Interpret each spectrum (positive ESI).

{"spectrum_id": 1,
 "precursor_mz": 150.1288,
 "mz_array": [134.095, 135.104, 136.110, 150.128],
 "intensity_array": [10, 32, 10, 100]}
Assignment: Ion formula probably C10H16N+. This scan alone may not settle the call. (p = 0.77). Elutes at 9.7 min.

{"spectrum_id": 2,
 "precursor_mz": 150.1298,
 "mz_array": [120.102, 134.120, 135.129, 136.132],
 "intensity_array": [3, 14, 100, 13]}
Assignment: Ion formula probably C10H16N+. This scan alone may not settle the call. Elutes at 7.8 min.

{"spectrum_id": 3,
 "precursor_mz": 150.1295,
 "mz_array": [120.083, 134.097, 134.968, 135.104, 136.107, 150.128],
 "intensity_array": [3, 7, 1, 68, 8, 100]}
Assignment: Ion formula probably C10H16N+. (p = 0.90). Elutes at 8.8 min.
Peaks: 120.083 C8H10N+; 134.097 C9H12N+; 150.128 precursor

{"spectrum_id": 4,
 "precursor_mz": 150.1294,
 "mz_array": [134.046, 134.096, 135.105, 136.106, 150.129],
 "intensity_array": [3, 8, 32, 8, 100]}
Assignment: Ion formula probably C10H16N+. This scan alone may not settle the call. (p = 0.73). Elutes at 9.3 min.
Peaks: 134.096 C9H12N+; 150.129 precursor

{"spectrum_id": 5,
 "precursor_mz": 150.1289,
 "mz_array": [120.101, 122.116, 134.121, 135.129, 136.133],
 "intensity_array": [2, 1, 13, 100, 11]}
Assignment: Ion formula probably C10H16N+. This scan alone may not settle the call. Elutes at 7.7 min.

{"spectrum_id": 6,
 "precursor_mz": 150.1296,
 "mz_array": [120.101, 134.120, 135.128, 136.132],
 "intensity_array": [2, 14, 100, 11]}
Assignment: Ion formula probably C10H16N+. This scan alone may not settle the call. Elutes at 8.6 min.

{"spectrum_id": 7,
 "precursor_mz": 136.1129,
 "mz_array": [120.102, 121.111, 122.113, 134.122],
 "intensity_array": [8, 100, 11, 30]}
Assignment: Composition C9H14N+; not identified further. This scan alone may not settle the call. Elutes at 7.9 min.

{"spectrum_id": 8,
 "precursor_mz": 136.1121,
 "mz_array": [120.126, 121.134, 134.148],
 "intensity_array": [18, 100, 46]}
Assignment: Ion formula probably C9H14N+. This scan alone may not settle the call. Elutes at 8.0 min.

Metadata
Listed for the study as a whole: unidentified soil organisms, unidentified plant colonizing microorganisms
Acquired on: micrOTOF-Q II
Preparation in this study: Swabs soaked in ethyl acetate used to sample plant surfaces and soil; extracts analysed by LC-MS on a micrOTOF-Q II.
Run details: extract: ethyl acetate; material: leaf swab
Title: Tomato Plant 3D Swabs with controls
